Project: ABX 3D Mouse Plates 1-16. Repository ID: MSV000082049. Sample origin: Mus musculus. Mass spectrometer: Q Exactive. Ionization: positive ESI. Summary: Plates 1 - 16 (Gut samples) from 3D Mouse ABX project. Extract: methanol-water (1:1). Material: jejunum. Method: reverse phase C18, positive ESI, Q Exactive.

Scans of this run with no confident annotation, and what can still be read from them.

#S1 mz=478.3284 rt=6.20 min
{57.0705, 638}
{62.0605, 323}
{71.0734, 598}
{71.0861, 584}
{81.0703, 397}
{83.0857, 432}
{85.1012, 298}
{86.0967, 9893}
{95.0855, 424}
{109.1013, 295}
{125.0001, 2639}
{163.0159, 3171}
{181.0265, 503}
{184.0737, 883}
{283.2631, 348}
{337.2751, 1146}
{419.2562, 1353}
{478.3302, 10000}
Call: Probably LPC 16:0, C24H50NO7P, as [M+H-H2O]+. Estimated probability 0.73.
Peak formulas, by exact mass: 478.3302: precursor; 419.2562: C21H40O6P+ (C3H9N lost); 337.2751: C21H37O3+; 184.0737: C5H15NO4P+; 181.0265: C5H10O5P+; 163.0159: C5H8O4P+; 125.0001: C2H6O4P+; 95.0855: C7H11+; 86.0967: C5H12N+; 83.0857: C6H11+; 81.0703: C6H9+; 71.0861: C5H11+; 57.0705: C4H9+

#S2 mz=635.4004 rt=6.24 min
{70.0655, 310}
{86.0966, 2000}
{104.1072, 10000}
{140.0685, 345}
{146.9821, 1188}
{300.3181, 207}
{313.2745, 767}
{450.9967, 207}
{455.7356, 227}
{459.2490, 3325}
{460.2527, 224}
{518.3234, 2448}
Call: Small ions: 104.1072 C5H14NO+, 86.0966 C5H12N+. Often a marker: 104.1072 (choline), 86.0966 (leucine or isoleucine immonium); isomers are possible.

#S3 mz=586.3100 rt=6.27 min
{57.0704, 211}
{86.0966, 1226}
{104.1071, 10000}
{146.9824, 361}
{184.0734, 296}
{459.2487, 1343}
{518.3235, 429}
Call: Small ions: 104.1071 C5H14NO+, 86.0966 C5H12N+. Often a marker: 104.1071 (choline); isomers are possible.

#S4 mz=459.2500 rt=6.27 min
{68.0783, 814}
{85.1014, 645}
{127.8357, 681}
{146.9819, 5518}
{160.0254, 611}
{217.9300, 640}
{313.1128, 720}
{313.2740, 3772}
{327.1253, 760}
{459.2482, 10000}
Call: Tentative composition C21H41NaO7P+. A better scan would help confirm this. Estimated probability 0.73.
Possible structures for C21H41O7P [M+Na]+ (probability): 0.16 C=COP(=O)(O)OCC(O)COC(=O)CCCCCCCCCCCCCCC; 0.06 CCCCCCCCCCCCCCCC(=O)OCC(O)COP1(=O)OCCO1 (in silico); 0.78 none of these
Peak formulas, by exact mass: 459.2482: precursor; 313.2740: C19H37O3+; 146.9819: C2H5NaO4P+; 85.1014: C6H13+

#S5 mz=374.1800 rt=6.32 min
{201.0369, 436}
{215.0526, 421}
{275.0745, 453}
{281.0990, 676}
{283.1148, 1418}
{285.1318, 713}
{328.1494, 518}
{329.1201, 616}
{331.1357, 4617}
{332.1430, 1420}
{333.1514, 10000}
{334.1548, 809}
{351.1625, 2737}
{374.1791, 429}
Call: Likely metal adduct ion. Estimated probability 0.58.

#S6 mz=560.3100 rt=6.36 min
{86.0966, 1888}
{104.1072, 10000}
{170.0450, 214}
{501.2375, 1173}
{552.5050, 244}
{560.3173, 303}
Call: Probably LPC 18:1, C26H52NO7P, as [M+K]+. Estimated probability 0.89.
Peak formulas, by exact mass: 560.3173: precursor; 501.2375: C23H43KO7P+ (C3H9N lost); 104.1072: C5H14NO+; 86.0966: C5H12N+

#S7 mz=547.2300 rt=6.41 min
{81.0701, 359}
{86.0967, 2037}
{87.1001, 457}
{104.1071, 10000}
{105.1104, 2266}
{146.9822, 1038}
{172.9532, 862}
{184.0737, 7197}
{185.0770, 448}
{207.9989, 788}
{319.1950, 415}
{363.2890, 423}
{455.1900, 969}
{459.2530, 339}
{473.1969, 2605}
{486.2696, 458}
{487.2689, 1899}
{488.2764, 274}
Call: Small ions: 104.1071 C5H14NO+, 86.0967 C5H12N+. Often a marker: 104.1071 (choline); isomers are possible.

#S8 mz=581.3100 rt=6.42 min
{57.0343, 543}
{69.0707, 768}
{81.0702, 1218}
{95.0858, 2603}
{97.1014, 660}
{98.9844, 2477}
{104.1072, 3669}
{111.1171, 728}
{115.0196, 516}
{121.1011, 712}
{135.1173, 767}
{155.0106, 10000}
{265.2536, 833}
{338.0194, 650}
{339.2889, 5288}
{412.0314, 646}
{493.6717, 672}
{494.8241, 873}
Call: A weak lead: LPI 18:1, C27H51O12P, [M+H-H2O]+. Estimated probability 0.53.
Peak formulas, by exact mass: 339.2889: C21H39O3+; 265.2536: C18H33O+; 155.0106: C3H8O5P+; 135.1173: C10H15+; 121.1011: C9H13+; 111.1171: C8H15+; 98.9844: H4O4P+; 97.1014: C7H13+; 95.0858: C7H11+; 81.0702: C6H9+; 69.0707: C5H9+; 57.0343: C3H5O+

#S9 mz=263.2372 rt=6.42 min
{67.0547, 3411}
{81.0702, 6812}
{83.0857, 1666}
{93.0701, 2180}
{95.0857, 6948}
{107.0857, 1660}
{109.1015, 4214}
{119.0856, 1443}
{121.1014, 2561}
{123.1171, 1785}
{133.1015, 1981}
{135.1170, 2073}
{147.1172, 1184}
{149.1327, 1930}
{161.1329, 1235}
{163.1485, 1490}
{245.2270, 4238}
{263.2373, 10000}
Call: The ion is C18H31O+. Likely class: Fatty Acyls. Estimated probability 1.00.
Peak formulas, by exact mass: 263.2373: precursor; 245.2270: C18H29+ (H2O lost); 163.1485: C12H19+; 161.1329: C12H17+; 149.1327: C11H17+; 147.1172: C11H15+; 135.1170: C10H15+; 133.1015: C10H13+; 123.1171: C9H15+; 121.1014: C9H13+; 119.0856: C9H11+; 109.1015: C8H13+; 107.0857: C8H11+; 95.0857: C7H11+; 93.0701: C7H9+; 83.0857: C6H11+; 81.0702: C6H9+; 67.0547: C5H7+

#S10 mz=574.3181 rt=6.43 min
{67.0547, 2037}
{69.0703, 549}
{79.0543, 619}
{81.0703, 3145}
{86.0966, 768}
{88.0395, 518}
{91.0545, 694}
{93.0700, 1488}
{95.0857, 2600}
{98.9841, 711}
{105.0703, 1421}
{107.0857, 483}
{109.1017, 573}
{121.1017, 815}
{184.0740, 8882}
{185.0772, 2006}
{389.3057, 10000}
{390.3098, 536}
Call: A weak lead: LPS 22:4, C28H48NO9P, [M+H]+. Estimated probability 0.62.
Peak formulas, by exact mass: 389.3057: C25H41O3+; 184.0740: C5H15NO4P+; 121.1017: C9H13+; 109.1017: C8H13+; 107.0857: C8H11+; 105.0703: C8H9+; 98.9841: H4O4P+; 95.0857: C7H11+; 93.0700: C7H9+; 91.0545: C7H7+; 88.0395: C3H6NO2+; 86.0966: C5H12N+; 81.0703: C6H9+; 79.0543: C6H7+; 69.0703: C5H9+; 67.0547: C5H7+

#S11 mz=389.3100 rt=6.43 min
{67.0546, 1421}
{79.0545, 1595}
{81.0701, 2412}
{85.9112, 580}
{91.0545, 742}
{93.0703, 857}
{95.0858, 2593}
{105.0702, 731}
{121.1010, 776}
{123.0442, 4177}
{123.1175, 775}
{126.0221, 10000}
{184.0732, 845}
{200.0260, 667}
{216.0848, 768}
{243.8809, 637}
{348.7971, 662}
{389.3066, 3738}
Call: Small ions: 123.1175 C9H15+, 123.0442 C7H7O2+, 121.1010 C9H13+, 105.0702 C8H9+, 95.0858 C7H11+, 93.0703 C7H9+, 91.0545 C7H7+, 81.0701 C6H9+, 79.0545 C6H7+, 67.0546 C5H7+.

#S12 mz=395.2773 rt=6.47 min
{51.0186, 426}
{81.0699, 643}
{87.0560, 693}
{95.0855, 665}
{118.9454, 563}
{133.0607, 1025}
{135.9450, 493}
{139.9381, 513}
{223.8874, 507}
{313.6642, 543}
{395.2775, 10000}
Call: Tentative composition C21H40NaO5+. Another ion of the same compound would help confirm this.

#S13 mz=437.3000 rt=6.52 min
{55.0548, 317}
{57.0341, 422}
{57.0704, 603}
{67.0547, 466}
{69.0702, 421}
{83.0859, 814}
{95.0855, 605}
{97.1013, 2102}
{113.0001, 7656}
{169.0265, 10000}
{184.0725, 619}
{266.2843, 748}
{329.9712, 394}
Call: C22H46O6P+; most likely C22H45O6P as [M+H]+. No structure assigned. Estimated probability 0.79.
Possible structures for C22H45O6P [M+H]+ (probability): 0.18 CCCCCCCCC=CCCCCCCCCOCC(O)COP(=O)(O)OC (in silico); 0.82 none of these
Peak formulas, by exact mass: 169.0265: C4H10O5P+; 113.0001: CH6O4P+; 97.1013: C7H13+; 95.0855: C7H11+; 83.0859: C6H11+; 69.0702: C5H9+; 67.0547: C5H7+; 57.0704: C4H9+; 57.0341: C3H5O+

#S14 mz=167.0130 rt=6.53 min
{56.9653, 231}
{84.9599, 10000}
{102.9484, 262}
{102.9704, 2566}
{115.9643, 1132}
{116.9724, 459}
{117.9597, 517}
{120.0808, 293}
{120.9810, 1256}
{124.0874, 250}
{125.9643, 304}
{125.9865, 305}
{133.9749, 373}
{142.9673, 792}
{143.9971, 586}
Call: Likely inorganic or metal-containing ion. Estimated probability 0.80.

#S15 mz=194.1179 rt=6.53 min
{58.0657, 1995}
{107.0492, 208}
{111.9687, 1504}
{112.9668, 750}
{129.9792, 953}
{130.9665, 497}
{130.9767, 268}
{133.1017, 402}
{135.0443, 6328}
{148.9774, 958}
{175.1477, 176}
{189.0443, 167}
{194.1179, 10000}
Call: C11H16NO2+; most likely C11H16NO2 as [M]+. No structure assigned. Estimated probability 0.73.
Possible structures for C11H16NO2 [M]+ (probability): 0.51 (4-carboxyphenyl)methyl-trimethylazanium, C[N+](C)(C)Cc1ccc(C(=O)O)cc1; 0.49 none of these
Peak formulas, by exact mass: 194.1179: precursor; 135.0443: C8H7O2+ (C3H9N lost); 133.1017: C10H13+ (CH3NO2 lost); 58.0657: C3H8N+

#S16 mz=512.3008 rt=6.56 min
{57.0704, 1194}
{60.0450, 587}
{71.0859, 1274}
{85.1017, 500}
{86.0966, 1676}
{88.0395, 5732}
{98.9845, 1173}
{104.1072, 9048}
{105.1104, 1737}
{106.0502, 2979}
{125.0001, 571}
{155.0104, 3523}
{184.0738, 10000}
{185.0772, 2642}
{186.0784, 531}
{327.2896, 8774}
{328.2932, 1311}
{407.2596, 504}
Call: A weak lead: LPS 17:0, C23H46NO9P, [M+H]+. Estimated probability 0.62.
Peak formulas, by exact mass: 327.2896: C20H39O3+; 184.0738: C5H15NO4P+; 155.0104: C3H8O5P+; 125.0001: C2H6O4P+; 106.0502: C3H8NO3+; 104.1072: C5H14NO+; 98.9845: H4O4P+; 88.0395: C3H6NO2+; 86.0966: C5H12N+; 85.1017: C6H13+; 71.0859: C5H11+; 60.0450: C2H6NO+; 57.0704: C4H9+

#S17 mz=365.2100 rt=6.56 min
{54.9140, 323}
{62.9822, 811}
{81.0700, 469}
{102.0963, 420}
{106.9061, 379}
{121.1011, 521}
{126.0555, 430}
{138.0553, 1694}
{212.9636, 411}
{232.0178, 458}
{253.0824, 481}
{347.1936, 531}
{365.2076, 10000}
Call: Small ions: 138.0553 C7H8NO2+, 126.0555 C6H8NO2+, 121.1011 C9H13+, 81.0700 C6H9+.

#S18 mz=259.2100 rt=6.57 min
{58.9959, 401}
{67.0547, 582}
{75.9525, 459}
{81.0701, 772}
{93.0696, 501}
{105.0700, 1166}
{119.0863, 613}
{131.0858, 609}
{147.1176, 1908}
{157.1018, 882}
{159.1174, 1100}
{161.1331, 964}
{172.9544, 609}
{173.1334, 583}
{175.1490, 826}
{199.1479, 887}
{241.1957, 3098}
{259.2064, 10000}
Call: No annotation.

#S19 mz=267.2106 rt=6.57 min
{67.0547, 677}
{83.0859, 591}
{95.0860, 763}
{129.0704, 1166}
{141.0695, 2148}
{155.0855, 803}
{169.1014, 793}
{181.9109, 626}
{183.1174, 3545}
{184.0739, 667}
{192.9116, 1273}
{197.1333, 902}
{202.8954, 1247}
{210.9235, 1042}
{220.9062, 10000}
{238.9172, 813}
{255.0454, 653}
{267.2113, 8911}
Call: The ion is C20H27+. A better scan would help confirm this.

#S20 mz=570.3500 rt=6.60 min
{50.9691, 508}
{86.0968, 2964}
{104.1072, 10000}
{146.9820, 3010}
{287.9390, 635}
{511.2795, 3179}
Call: A weak lead: LPC 20:2, C28H54NO7P, [M+Na]+. Estimated probability 0.53.
Peak formulas, by exact mass: 511.2795: C25H45NaO7P+ (C3H9N lost); 146.9820: C2H5NaO4P+; 104.1072: C5H14NO+; 86.0968: C5H12N+

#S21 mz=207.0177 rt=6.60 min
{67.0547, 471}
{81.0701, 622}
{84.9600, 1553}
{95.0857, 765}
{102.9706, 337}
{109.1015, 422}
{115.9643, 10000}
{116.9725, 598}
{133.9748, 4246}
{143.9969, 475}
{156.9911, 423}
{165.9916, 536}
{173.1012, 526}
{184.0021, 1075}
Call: Likely inorganic or metal-containing ion. Estimated probability 0.80.

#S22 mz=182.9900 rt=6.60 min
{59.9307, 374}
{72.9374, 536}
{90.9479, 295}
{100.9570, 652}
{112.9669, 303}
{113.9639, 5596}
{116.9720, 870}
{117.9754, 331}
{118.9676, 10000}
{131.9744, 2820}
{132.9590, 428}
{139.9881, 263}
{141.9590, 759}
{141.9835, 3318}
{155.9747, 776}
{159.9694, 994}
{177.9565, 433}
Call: Likely inorganic or metal-containing ion. Estimated probability 0.80.

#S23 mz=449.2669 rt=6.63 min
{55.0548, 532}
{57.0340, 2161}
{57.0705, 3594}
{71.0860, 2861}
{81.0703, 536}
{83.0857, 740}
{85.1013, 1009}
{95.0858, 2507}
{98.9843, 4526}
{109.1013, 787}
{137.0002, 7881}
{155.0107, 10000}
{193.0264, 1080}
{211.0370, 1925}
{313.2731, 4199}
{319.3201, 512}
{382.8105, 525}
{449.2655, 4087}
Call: C22H42O7P+; most likely C22H41O7P as [M+H]+. No structure assigned. Another ion of the same compound would help confirm this. Estimated probability 0.78.
Peak formulas, by exact mass: 449.2655: precursor; 313.2731: C19H37O3+; 211.0370: C6H12O6P+; 193.0264: C6H10O5P+; 155.0107: C3H8O5P+; 137.0002: C3H6O4P+; 109.1013: C8H13+; 98.9843: H4O4P+; 95.0858: C7H11+; 85.1013: C6H13+; 83.0857: C6H11+; 81.0703: C6H9+; 71.0860: C5H11+; 57.0705: C4H9+; 57.0340: C3H5O+; 55.0548: C4H7+

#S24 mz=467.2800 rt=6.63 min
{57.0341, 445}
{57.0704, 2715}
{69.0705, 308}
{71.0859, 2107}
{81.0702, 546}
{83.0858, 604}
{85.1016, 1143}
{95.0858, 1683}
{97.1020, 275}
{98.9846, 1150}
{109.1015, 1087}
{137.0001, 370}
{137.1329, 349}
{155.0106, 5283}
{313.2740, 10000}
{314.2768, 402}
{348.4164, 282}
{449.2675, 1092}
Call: Tentative composition C22H44O8P+. Likely class: Glycerophospholipids. Estimated probability 0.68.
Peak formulas, by exact mass: 449.2675: C22H42O7P+ (H2O lost); 313.2740: C19H37O3+; 155.0106: C3H8O5P+; 109.1015: C8H13+; 98.9846: H4O4P+; 95.0858: C7H11+; 85.1016: C6H13+; 83.0858: C6H11+; 81.0702: C6H9+; 71.0859: C5H11+; 57.0704: C4H9+; 57.0341: C3H5O+

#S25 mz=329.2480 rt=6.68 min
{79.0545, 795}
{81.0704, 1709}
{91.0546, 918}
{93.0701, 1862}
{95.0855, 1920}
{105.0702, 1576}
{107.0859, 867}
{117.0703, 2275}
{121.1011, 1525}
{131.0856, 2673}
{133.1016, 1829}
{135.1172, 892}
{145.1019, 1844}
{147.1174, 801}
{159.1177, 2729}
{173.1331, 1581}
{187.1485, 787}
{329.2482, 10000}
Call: Probably FA 22:5;O, C22H34O3, as [M+H-H2O]+. Estimated probability 0.82.
Peak formulas, by exact mass: 329.2482: precursor; 187.1485: C14H19+; 173.1331: C13H17+; 159.1177: C12H15+; 147.1174: C11H15+; 145.1019: C11H13+; 135.1172: C10H15+; 133.1016: C10H13+; 131.0856: C10H11+; 121.1011: C9H13+; 117.0703: C9H9+; 107.0859: C8H11+; 105.0702: C8H9+; 95.0855: C7H11+; 93.0701: C7H9+; 91.0546: C7H7+; 81.0704: C6H9+; 79.0545: C6H7+
